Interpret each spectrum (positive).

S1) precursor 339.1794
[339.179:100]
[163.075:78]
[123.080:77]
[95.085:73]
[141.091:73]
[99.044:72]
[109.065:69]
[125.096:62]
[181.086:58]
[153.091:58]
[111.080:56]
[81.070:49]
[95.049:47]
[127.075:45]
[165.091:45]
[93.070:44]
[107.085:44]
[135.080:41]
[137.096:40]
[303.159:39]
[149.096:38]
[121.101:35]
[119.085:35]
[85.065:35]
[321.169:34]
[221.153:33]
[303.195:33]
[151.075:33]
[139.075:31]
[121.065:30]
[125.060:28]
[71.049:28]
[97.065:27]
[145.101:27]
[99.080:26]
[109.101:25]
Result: Best ion formula, uncertain: C18H27O6+. Estimated probability 0.81. RT = 2.6 min.
Peak formulas, by exact mass: m/z 339.179 C18H27O6+ precursor | m/z 321.169 C18H25O5+ loss of H2O | m/z 303.159 C18H23O4+ loss of 2 H2O | m/z 221.153 C14H21O2+ loss of C4H6O4 | m/z 181.086 C10H13O3+ loss of C8H14O3 | m/z 165.091 C10H13O2+ loss of C8H14O4 | m/z 163.075 C10H11O2+ loss of C8H16O4 | m/z 153.091 C9H13O2+ loss of C9H14O4 | m/z 151.075 C9H11O2+ loss of C9H16O4 | m/z 145.101 C11H13+ loss of C7H14O6 | m/z 141.091 C8H13O2+ loss of C10H14O4 | m/z 139.075 C8H11O2+ | m/z 137.096 C9H13O+ | m/z 127.075 C7H11O2+ | m/z 125.060 C7H9O2+ | m/z 121.065 C8H9O+ | m/z 119.085 C9H11+ | m/z 111.080 C7H11O+ | m/z 109.101 C8H13+ | m/z 109.065 C7H9O+ | m/z 107.085 C8H11+ | m/z 99.080 C6H11O+ | m/z 99.044 C5H7O2+ | m/z 97.065 C6H9O+ | m/z 95.085 C7H11+ | m/z 95.049 C6H7O+ | m/z 93.070 C7H9+ | m/z 85.065 C5H9O+ | m/z 81.070 C6H9+ | m/z 71.049 C4H7O+

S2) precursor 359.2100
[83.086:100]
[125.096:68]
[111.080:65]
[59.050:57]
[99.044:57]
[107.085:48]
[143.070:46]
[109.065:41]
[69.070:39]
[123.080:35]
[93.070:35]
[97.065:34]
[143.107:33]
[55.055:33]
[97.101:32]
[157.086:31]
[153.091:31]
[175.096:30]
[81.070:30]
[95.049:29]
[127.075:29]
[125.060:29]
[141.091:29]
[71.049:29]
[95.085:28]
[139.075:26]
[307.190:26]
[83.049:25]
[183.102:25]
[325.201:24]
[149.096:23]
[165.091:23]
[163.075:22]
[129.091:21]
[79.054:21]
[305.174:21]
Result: Fragments with one fitting formula: 107.085 C8H11+, 97.101 C7H13+, 95.085 C7H11+, 93.070 C7H9+, 83.086 C6H11+, 81.070 C6H9+, 79.054 C6H7+, 69.070 C5H9+, 59.050 C3H7O+, 55.055 C4H7+. RT = 2.6 min

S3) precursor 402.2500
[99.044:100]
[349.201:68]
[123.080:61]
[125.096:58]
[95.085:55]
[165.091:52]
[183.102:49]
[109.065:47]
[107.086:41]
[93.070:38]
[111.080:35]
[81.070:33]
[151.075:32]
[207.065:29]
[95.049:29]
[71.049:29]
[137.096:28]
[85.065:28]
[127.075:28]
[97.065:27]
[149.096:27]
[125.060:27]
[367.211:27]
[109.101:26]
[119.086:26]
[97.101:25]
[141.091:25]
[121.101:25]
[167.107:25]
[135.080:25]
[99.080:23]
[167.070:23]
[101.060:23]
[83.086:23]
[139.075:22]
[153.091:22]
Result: Likely formula C20H32O7 ([M+NH4]+, ion C20H36NO7+). Estimated probability 0.86. RT = 2.6 min.
Peak formulas, by exact mass: m/z 367.211 C20H31O6+ loss of H2O + NH3 | m/z 349.201 C20H29O5+ loss of 2 H2O + NH3 | m/z 207.065 C11H11O4+ loss of C9H25NO3 | m/z 183.102 C10H15O3+ | m/z 167.107 C10H15O2+ | m/z 167.070 C9H11O3+ | m/z 165.091 C10H13O2+ | m/z 153.091 C9H13O2+ | m/z 151.075 C9H11O2+ | m/z 141.091 C8H13O2+ | m/z 139.075 C8H11O2+ | m/z 137.096 C9H13O+ | m/z 127.075 C7H11O2+ | m/z 125.060 C7H9O2+ | m/z 119.086 C9H11+ | m/z 111.080 C7H11O+ | m/z 109.101 C8H13+ | m/z 109.065 C7H9O+ | m/z 107.086 C8H11+ | m/z 101.060 C5H9O2+ | m/z 99.080 C6H11O+ | m/z 99.044 C5H7O2+ | m/z 97.101 C7H13+ | m/z 97.065 C6H9O+ | m/z 95.085 C7H11+ | m/z 95.049 C6H7O+ | m/z 93.070 C7H9+ | m/z 85.065 C5H9O+ | m/z 83.086 C6H11+ | m/z 81.070 C6H9+ | m/z 71.049 C4H7O+

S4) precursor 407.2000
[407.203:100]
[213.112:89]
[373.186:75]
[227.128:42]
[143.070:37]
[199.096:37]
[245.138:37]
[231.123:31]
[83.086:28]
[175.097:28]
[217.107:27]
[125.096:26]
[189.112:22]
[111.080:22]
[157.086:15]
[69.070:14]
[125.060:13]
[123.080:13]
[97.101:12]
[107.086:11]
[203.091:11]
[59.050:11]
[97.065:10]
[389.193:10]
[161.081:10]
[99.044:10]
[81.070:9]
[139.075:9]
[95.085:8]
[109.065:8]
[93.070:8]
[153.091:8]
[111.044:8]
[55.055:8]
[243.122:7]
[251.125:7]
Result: Likely formula C20H32O7 ([M+Na]+, ion C20H32NaO7+). This scan alone may not settle the call. Estimated probability 0.74. RT = 2.6 min.
Peak formulas, by exact mass: m/z 407.203 C20H32NaO7+ precursor | m/z 389.193 C20H30NaO6+ loss of H2O | m/z 251.125 C12H20NaO4+ loss of C8H12O3 | m/z 245.138 C12H21O5+ loss of C8H11NaO2 | m/z 231.123 C11H19O5+ loss of C9H13NaO2 | m/z 227.128 C12H19O4+ loss of C8H13NaO3 | m/z 217.107 C10H17O5+ loss of C10H15NaO2 | m/z 213.112 C11H17O4+ loss of C9H15NaO3 | m/z 203.091 C9H15O5+ | m/z 199.096 C10H15O4+ | m/z 189.112 C9H17O4+ | m/z 175.097 C8H15O4+ | m/z 161.081 C7H13O4+ | m/z 157.086 C8H13O3+ | m/z 153.091 C9H13O2+ | m/z 143.070 C7H11O3+ | m/z 139.075 C8H11O2+ | m/z 125.060 C7H9O2+ | m/z 111.080 C7H11O+ | m/z 111.044 C6H7O2+ | m/z 109.065 C7H9O+ | m/z 107.086 C8H11+ | m/z 99.044 C5H7O2+ | m/z 97.101 C7H13+ | m/z 97.065 C6H9O+ | m/z 95.085 C7H11+ | m/z 93.070 C7H9+ | m/z 83.086 C6H11+ | m/z 81.070 C6H9+ | m/z 69.070 C5H9+ | m/z 59.050 C3H7O+ | m/z 55.055 C4H7+

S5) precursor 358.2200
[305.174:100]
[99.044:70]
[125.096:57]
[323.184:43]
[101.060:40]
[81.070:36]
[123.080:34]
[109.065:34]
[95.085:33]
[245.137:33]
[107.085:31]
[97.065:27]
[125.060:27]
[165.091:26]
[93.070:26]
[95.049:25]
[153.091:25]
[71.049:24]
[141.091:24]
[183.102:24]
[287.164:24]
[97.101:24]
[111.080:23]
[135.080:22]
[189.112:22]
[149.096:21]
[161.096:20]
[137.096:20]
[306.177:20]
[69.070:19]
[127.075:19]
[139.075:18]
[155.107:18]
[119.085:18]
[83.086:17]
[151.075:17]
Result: Best ion formula, uncertain: C18H32NO6+. The call may need more than this one scan. Estimated probability 0.57. RT = 2.6 min.
Peak formulas, by exact mass: m/z 323.184 C18H27O5+ loss of H2O + NH3 | m/z 305.174 C18H25O4+ loss of 2 H2O + NH3 | m/z 287.164 C18H23O3+ loss of H9NO3 | m/z 245.137 C12H21O5+ loss of C6H11NO | m/z 189.112 C9H17O4+ loss of C9H15NO2 | m/z 183.102 C10H15O3+ loss of C8H17NO3 | m/z 165.091 C10H13O2+ loss of C8H19NO4 | m/z 161.096 C11H13O+ loss of C7H19NO5 | m/z 155.107 C9H15O2+ | m/z 153.091 C9H13O2+ | m/z 151.075 C9H11O2+ | m/z 141.091 C8H13O2+ | m/z 139.075 C8H11O2+ | m/z 137.096 C9H13O+ | m/z 127.075 C7H11O2+ | m/z 125.060 C7H9O2+ | m/z 119.085 C9H11+ | m/z 111.080 C7H11O+ | m/z 109.065 C7H9O+ | m/z 107.085 C8H11+ | m/z 101.060 C5H9O2+ | m/z 99.044 C5H7O2+ | m/z 97.101 C7H13+ | m/z 97.065 C6H9O+ | m/z 95.085 C7H11+ | m/z 95.049 C6H7O+ | m/z 93.070 C7H9+ | m/z 83.086 C6H11+ | m/z 81.070 C6H9+ | m/z 71.049 C4H7O+ | m/z 69.070 C5H9+

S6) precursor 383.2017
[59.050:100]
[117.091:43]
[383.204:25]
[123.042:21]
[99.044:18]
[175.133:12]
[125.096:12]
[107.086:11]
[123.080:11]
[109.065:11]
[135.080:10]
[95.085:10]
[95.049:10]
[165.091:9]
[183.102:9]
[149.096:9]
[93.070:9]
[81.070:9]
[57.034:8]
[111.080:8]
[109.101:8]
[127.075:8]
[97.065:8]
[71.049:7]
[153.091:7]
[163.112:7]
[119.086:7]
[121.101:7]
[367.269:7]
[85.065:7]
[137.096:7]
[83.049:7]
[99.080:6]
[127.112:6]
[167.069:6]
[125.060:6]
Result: Best ion formula, uncertain: C18H32NaO7+. Another ion of the same compound would help confirm this. Estimated probability 0.71. RT = 2.6 min.
Peak formulas, by exact mass: m/z 383.204 C18H32NaO7+ precursor | m/z 183.102 C10H15O3+ | m/z 175.133 C9H19O3+ | m/z 167.069 C9H11O3+ | m/z 165.091 C10H13O2+ | m/z 163.112 C11H15O+ | m/z 153.091 C9H13O2+ | m/z 137.096 C9H13O+ | m/z 127.112 C8H15O+ | m/z 127.075 C7H11O2+ | m/z 125.060 C7H9O2+ | m/z 123.042 C5H8NaO2+ | m/z 119.086 C9H11+ | m/z 117.091 C6H13O2+ | m/z 111.080 C7H11O+ | m/z 109.101 C8H13+ | m/z 109.065 C7H9O+ | m/z 107.086 C8H11+ | m/z 99.080 C6H11O+ | m/z 99.044 C5H7O2+ | m/z 97.065 C6H9O+ | m/z 95.085 C7H11+ | m/z 95.049 C6H7O+ | m/z 93.070 C7H9+ | m/z 85.065 C5H9O+ | m/z 83.049 C5H7O+ | m/z 81.070 C6H9+ | m/z 71.049 C4H7O+ | m/z 59.050 C3H7O+ | m/z 57.034 C3H5O+

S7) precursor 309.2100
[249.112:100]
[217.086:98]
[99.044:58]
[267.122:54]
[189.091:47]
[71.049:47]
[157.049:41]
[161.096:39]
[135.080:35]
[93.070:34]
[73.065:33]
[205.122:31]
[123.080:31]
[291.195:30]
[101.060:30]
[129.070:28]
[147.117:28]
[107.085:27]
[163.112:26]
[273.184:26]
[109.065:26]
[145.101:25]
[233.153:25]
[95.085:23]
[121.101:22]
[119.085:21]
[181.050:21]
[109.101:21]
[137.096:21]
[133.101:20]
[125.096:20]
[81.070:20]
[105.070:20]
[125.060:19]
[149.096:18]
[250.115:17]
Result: Fragments with one fitting formula: 147.117 C11H15+, 145.101 C11H13+, 119.085 C9H11+, 109.101 C8H13+, 107.085 C8H11+, 105.070 C8H9+, 95.085 C7H11+, 93.070 C7H9+, 81.070 C6H9+. RT = 2.6 min

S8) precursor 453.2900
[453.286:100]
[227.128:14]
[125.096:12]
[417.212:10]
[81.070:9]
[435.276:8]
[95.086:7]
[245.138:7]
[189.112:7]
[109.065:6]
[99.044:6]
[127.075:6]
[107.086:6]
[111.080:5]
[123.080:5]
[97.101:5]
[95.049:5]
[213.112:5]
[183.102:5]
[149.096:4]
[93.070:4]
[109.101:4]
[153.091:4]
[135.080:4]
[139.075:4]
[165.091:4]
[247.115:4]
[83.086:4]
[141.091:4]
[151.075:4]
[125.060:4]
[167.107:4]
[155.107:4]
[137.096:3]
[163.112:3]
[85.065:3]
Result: Fragments with one fitting formula: 109.101 C8H13+, 107.086 C8H11+, 97.101 C7H13+, 95.086 C7H11+, 93.070 C7H9+, 83.086 C6H11+, 81.070 C6H9+. RT = 2.6 min

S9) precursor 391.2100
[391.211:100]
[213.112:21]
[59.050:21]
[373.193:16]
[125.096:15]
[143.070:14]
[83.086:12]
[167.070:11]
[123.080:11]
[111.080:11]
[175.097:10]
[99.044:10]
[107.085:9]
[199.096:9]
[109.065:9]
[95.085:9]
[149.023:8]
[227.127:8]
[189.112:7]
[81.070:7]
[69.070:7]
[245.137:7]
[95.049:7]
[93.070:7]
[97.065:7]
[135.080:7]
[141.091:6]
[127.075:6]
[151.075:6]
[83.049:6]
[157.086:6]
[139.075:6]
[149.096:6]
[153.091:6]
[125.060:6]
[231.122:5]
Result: Best ion formula, uncertain: C22H31O6+. This scan alone may not settle the call. Estimated probability 0.74. RT = 2.6 min.
Peak formulas, by exact mass: m/z 391.211 C22H31O6+ precursor | m/z 245.137 C12H21O5+ loss of C10H10O | m/z 231.122 C11H19O5+ loss of C11H12O | m/z 227.127 C12H19O4+ loss of C10H12O2 | m/z 213.112 C11H17O4+ loss of C11H14O2 | m/z 199.096 C10H15O4+ loss of C12H16O2 | m/z 189.112 C9H17O4+ | m/z 175.097 C8H15O4+ | m/z 167.070 C9H11O3+ | m/z 157.086 C8H13O3+ | m/z 153.091 C9H13O2+ | m/z 151.075 C9H11O2+ | m/z 149.023 C8H5O3+ | m/z 143.070 C7H11O3+ | m/z 141.091 C8H13O2+ | m/z 139.075 C8H11O2+ | m/z 127.075 C7H11O2+ | m/z 125.060 C7H9O2+ | m/z 111.080 C7H11O+ | m/z 109.065 C7H9O+ | m/z 107.085 C8H11+ | m/z 99.044 C5H7O2+ | m/z 97.065 C6H9O+ | m/z 95.085 C7H11+ | m/z 95.049 C6H7O+ | m/z 93.070 C7H9+ | m/z 83.086 C6H11+ | m/z 83.049 C5H7O+ | m/z 81.070 C6H9+ | m/z 69.070 C5H9+ | m/z 59.050 C3H7O+

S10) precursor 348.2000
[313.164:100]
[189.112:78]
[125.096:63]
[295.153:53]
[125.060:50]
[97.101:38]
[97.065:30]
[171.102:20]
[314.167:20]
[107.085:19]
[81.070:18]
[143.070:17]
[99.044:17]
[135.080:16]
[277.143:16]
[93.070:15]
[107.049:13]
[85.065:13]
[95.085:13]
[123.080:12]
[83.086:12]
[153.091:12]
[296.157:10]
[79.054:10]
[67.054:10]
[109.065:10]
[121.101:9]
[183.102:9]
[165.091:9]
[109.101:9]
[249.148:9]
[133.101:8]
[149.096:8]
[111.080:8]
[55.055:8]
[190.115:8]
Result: Best ion formula, uncertain: C16H30NO7+. RT = 2.6 min.
Peak formulas, by exact mass: m/z 313.164 C16H25O6+ loss of H2O + NH3 | m/z 295.153 C16H23O5+ loss of 2 H2O + NH3 | m/z 277.143 C16H21O4+ loss of H9NO3 | m/z 249.148 C15H21O3+ loss of CH9NO4 | m/z 189.112 C9H17O4+ loss of C7H13NO3 | m/z 183.102 C10H15O3+ loss of C6H15NO4 | m/z 171.102 C9H15O3+ loss of C7H15NO4 | m/z 165.091 C10H13O2+ loss of C6H17NO5 | m/z 153.091 C9H13O2+ loss of C7H17NO5 | m/z 143.070 C7H11O3+ | m/z 125.060 C7H9O2+ | m/z 111.080 C7H11O+ | m/z 109.101 C8H13+ | m/z 109.065 C7H9O+ | m/z 107.085 C8H11+ | m/z 107.049 C7H7O+ | m/z 99.044 C5H7O2+ | m/z 97.101 C7H13+ | m/z 97.065 C6H9O+ | m/z 95.085 C7H11+ | m/z 93.070 C7H9+ | m/z 85.065 C5H9O+ | m/z 83.086 C6H11+ | m/z 81.070 C6H9+ | m/z 79.054 C6H7+ | m/z 67.054 C5H7+ | m/z 55.055 C4H7+

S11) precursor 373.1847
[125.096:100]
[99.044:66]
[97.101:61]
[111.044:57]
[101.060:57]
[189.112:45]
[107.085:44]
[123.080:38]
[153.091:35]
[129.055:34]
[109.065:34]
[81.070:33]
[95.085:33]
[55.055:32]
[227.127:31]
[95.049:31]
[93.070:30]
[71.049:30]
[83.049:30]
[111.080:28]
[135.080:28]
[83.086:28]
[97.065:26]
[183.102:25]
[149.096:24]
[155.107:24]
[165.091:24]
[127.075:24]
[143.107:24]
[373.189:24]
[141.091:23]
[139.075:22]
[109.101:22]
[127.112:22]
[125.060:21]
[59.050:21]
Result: Ion formula C18H29O8+; adduct and structure open. This scan alone may not settle the call. Estimated probability 0.93. RT = 2.6 min.
Peak formulas, by exact mass: m/z 373.189 C18H29O8+ precursor | m/z 227.127 C12H19O4+ loss of C6H10O4 | m/z 189.112 C9H17O4+ loss of C9H12O4 | m/z 183.102 C10H15O3+ loss of C8H14O5 | m/z 165.091 C10H13O2+ | m/z 155.107 C9H15O2+ | m/z 153.091 C9H13O2+ | m/z 143.107 C8H15O2+ | m/z 141.091 C8H13O2+ | m/z 139.075 C8H11O2+ | m/z 129.055 C6H9O3+ | m/z 127.112 C8H15O+ | m/z 127.075 C7H11O2+ | m/z 125.060 C7H9O2+ | m/z 111.080 C7H11O+ | m/z 111.044 C6H7O2+ | m/z 109.101 C8H13+ | m/z 109.065 C7H9O+ | m/z 107.085 C8H11+ | m/z 101.060 C5H9O2+ | m/z 99.044 C5H7O2+ | m/z 97.101 C7H13+ | m/z 97.065 C6H9O+ | m/z 95.085 C7H11+ | m/z 95.049 C6H7O+ | m/z 93.070 C7H9+ | m/z 83.086 C6H11+ | m/z 83.049 C5H7O+ | m/z 81.070 C6H9+ | m/z 71.049 C4H7O+ | m/z 59.050 C3H7O+ | m/z 55.055 C4H7+

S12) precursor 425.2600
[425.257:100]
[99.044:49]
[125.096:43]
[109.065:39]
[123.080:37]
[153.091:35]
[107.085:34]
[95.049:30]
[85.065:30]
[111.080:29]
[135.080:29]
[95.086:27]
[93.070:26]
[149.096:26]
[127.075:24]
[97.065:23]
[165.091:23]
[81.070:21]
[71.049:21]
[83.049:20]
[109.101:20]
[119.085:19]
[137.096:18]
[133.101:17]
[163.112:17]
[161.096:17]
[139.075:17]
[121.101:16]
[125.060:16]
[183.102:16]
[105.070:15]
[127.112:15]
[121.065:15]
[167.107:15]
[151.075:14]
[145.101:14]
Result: Fragments with one fitting formula: 145.101 C11H13+, 119.085 C9H11+, 109.101 C8H13+, 107.085 C8H11+, 105.070 C8H9+, 95.086 C7H11+, 93.070 C7H9+, 81.070 C6H9+. RT = 2.6 min

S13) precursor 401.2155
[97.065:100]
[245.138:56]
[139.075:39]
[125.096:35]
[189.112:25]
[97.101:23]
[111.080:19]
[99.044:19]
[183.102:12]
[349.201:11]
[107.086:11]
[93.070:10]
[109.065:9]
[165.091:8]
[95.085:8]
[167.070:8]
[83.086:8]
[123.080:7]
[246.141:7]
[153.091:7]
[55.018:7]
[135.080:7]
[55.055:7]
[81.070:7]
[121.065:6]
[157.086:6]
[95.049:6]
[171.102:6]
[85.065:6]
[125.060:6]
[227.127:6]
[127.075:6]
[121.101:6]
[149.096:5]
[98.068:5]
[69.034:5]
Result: Best ion formula, uncertain: C16H29N6O6+. The call may need more than this one scan. Estimated probability 0.50. RT = 2.6 min.
Peak formulas, by exact mass: m/z 183.102 C10H15O3+ | m/z 171.102 C9H15O3+ | m/z 167.070 C9H11O3+ | m/z 165.091 C10H13O2+ | m/z 157.086 C8H13O3+ | m/z 153.091 C9H13O2+ | m/z 139.075 C8H11O2+ | m/z 127.075 C7H11O2+ | m/z 125.060 C7H9O2+ | m/z 121.065 C8H9O+ | m/z 111.080 C7H11O+ | m/z 109.065 C7H9O+ | m/z 107.086 C8H11+ | m/z 99.044 C5H7O2+ | m/z 97.101 C7H13+ | m/z 97.065 C6H9O+ | m/z 95.085 C7H11+ | m/z 95.049 C6H7O+ | m/z 93.070 C7H9+ | m/z 85.065 C5H9O+ | m/z 83.086 C6H11+ | m/z 81.070 C6H9+ | m/z 69.034 C4H5O+ | m/z 55.055 C4H7+ | m/z 55.018 C3H3O+

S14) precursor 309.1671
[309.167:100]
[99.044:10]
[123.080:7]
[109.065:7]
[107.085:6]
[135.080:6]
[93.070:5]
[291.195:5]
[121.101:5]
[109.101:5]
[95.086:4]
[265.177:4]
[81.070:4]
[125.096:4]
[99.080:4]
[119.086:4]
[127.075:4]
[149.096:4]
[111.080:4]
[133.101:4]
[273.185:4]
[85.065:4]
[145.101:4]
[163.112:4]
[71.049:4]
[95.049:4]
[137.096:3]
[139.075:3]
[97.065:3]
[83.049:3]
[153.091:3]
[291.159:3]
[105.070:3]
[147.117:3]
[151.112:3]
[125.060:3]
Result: Formula candidates: C17H25O5+, score 0.39; C12H25N2O7+, score 0.12. Mass differences fit H2O to 291.159, CO2 to 265.177. Fragments with one fitting formula: 147.117 C11H15+, 145.101 C11H13+, 119.086 C9H11+, 109.101 C8H13+, 107.085 C8H11+, 105.070 C8H9+, 95.086 C7H11+, 93.070 C7H9+, 81.070 C6H9+. RT = 2.6 min

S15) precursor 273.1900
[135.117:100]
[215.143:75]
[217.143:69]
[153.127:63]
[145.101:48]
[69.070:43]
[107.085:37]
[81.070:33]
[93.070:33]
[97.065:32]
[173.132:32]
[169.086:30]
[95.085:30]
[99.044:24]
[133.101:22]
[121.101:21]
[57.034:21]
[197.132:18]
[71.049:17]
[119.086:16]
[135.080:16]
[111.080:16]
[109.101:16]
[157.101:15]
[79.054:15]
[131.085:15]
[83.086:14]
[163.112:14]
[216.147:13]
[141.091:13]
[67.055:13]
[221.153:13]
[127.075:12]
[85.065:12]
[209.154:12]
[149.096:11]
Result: Fragments with one fitting formula: 109.101 C8H13+, 95.085 C7H11+, 83.086 C6H11+, 81.070 C6H9+, 69.070 C5H9+, 67.055 C5H7+, 57.034 C3H5O+. RT = 2.6 min

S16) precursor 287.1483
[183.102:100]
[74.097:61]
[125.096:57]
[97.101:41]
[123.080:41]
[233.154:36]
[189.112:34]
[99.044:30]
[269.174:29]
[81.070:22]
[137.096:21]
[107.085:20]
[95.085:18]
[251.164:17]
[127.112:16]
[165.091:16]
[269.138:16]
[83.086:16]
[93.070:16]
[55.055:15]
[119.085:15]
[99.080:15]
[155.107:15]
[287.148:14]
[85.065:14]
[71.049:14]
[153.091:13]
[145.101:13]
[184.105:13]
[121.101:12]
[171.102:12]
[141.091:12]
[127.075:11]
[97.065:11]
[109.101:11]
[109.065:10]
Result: Likely formula C14H22O6 ([M+H]+, ion C14H23O6+). Estimated probability 0.77. RT = 2.6 min.
Peak formulas, by exact mass: m/z 287.148 C14H23O6+ precursor | m/z 269.138 C14H21O5+ loss of H2O | m/z 189.112 C9H17O4+ loss of C5H6O2 | m/z 183.102 C10H15O3+ loss of C4H8O3 | m/z 171.102 C9H15O3+ loss of C5H8O3 | m/z 165.091 C10H13O2+ loss of C4H10O4 | m/z 155.107 C9H15O2+ loss of C5H8O4 | m/z 153.091 C9H13O2+ loss of C5H10O4 | m/z 145.101 C11H13+ loss of C3H10O6 | m/z 141.091 C8H13O2+ loss of C6H10O4 | m/z 137.096 C9H13O+ loss of C5H10O5 | m/z 127.112 C8H15O+ loss of C6H8O5 | m/z 127.075 C7H11O2+ loss of C7H12O4 | m/z 119.085 C9H11+ loss of C5H12O6 | m/z 109.101 C8H13+ loss of C6H10O6 | m/z 109.065 C7H9O+ loss of C7H14O5 | m/z 107.085 C8H11+ loss of C6H12O6 | m/z 99.080 C6H11O+ loss of C8H12O5 | m/z 99.044 C5H7O2+ loss of C9H16O4 | m/z 97.101 C7H13+ loss of C7H10O6 | m/z 97.065 C6H9O+ loss of C8H14O5 | m/z 95.085 C7H11+ loss of C7H12O6 | m/z 93.070 C7H9+ loss of C7H14O6 | m/z 85.065 C5H9O+ | m/z 83.086 C6H11+ | m/z 81.070 C6H9+ | m/z 71.049 C4H7O+ | m/z 55.055 C4H7+

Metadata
Species: Homo sapiens
Mass spectrometer: Q Exactive
Study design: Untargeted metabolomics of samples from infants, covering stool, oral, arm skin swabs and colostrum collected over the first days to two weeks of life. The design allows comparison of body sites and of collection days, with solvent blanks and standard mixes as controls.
Material: oral cavity swab
Method: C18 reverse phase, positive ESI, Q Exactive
Time: day 2
Extract: ethanol-water (9:1)
Repository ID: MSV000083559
